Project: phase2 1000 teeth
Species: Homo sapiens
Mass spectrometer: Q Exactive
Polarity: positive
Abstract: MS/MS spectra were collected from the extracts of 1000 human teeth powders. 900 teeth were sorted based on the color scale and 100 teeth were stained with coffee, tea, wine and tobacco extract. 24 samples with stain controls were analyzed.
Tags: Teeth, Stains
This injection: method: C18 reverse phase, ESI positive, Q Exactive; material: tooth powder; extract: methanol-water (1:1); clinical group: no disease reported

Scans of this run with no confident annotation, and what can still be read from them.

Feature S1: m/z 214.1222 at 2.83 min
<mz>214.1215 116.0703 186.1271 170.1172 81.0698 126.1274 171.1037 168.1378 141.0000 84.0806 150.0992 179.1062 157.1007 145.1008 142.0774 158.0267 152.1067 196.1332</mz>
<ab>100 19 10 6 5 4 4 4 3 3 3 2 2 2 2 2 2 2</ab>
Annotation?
Best ion formula, uncertain: C14H16NO+.

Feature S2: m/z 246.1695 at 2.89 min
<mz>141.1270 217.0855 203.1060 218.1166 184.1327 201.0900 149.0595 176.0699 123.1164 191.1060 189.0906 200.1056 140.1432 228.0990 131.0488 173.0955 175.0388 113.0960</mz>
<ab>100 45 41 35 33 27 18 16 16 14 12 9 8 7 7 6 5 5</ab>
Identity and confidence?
Best ion formula, uncertain: C12H24NO4+. Another ion of the same compound would help confirm this.

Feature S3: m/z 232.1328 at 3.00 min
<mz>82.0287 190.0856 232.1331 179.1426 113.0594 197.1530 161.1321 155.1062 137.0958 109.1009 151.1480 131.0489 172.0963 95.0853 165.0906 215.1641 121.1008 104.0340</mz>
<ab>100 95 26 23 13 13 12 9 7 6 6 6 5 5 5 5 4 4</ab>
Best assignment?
Best ion formula, uncertain: C14H18NO2+.
Peaks: 232.1331 = C14H18NO2+ precursor | 190.0856 = C11H12NO2+ (loss of C3H6) | 165.0906 = C10H13O2+ (loss of C4H5N) | 161.1321 = C12H17+ (loss of C2HNO2) | 155.1062 = C9H15O2+ (loss of C5H3N) | 137.0958 = C9H13O+ (loss of C5H5NO) | 131.0489 = C9H7O+ | 121.1008 = C9H13+ | 113.0594 = C6H9O2+ | 109.1009 = C8H13+ | 95.0853 = C7H11+ | 82.0287 = C4H4NO+

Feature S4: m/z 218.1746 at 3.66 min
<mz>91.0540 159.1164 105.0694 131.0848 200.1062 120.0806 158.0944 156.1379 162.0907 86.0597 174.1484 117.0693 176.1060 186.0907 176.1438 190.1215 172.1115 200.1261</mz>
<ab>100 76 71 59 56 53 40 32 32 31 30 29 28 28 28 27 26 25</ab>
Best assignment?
Best ion formula, uncertain: C11H24NO3+.

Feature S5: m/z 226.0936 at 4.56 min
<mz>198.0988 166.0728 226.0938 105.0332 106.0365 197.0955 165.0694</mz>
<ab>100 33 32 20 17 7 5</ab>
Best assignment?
Ion formula C15H13O2+; adduct and structure open. What was isolated is the M+1 isotope of that ion.

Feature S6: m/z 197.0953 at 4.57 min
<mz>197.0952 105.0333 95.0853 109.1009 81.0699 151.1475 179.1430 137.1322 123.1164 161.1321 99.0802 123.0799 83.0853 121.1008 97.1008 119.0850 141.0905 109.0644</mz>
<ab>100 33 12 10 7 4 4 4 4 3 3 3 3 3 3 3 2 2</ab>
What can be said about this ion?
C14H13O+; most likely C14H12O as [M+H]+. No structure assigned.

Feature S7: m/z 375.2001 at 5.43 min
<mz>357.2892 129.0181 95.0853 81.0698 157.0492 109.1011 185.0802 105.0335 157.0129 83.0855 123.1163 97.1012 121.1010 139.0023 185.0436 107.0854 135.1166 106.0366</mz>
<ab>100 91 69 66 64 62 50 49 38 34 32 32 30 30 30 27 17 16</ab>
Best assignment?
C18H31O8+; most likely C18H30O8 as [M+H]+. No structure assigned.
Peaks: 185.0802 = C9H13O4+ | 185.0436 = C8H9O5+ | 157.0492 = C7H9O4+ | 157.0129 = C6H5O5+ | 135.1166 = C10H15+ | 129.0181 = C5H5O4+ | 123.1163 = C9H15+ | 121.1010 = C9H13+ | 109.1011 = C8H13+ | 107.0854 = C8H11+ | 105.0335 = C7H5O+ | 97.1012 = C7H13+ | 95.0853 = C7H11+ | 83.0855 = C6H11+ | 81.0698 = C6H9+

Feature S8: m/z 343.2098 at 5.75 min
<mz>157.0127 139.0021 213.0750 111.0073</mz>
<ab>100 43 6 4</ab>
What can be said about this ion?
Tentatively tributyl (Z)-prop-1-ene-1,2,3-tricarboxylate, CCCCOC(=O)C=C(CC(=O)OCCCC)C(=O)OCCCC or a related isomer (C18H30O6, [M+H]+). Class: Carboxylic acids and derivatives.
Peaks: 213.0750 = C10H13O5+ | 157.0127 = C6H5O5+ | 111.0073 = C5H3O3+

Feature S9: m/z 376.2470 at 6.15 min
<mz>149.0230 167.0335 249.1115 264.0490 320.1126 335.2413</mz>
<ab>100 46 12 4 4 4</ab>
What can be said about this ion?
C22H34NO4+; most likely C22H30O4 as [M+NH4]+. No structure assigned. Class: Benzene and substituted derivatives.
Peaks: 249.1115 = C14H17O4+ | 167.0335 = C8H7O4+ | 149.0230 = C8H5O3+

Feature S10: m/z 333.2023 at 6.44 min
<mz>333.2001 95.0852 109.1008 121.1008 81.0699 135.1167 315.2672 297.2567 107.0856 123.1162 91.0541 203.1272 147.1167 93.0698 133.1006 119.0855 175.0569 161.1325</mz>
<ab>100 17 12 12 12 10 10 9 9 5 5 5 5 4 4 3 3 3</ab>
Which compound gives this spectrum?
Fragments with one fitting formula: 161.1325 C12H17+, 147.1167 C11H15+, 135.1167 C10H15+, 133.1006 C10H13+, 123.1162 C9H15+, 121.1008 C9H13+, 119.0855 C9H11+, 109.1008 C8H13+, 107.0856 C8H11+, 95.0852 C7H11+, 93.0698 C7H9+, 91.0541 C7H7+, 81.0699 C6H9+. Often a marker: 91.0541 (benzyl or tropylium); isomers are possible. Formula candidates: C18H30NaO4+ 0.21.
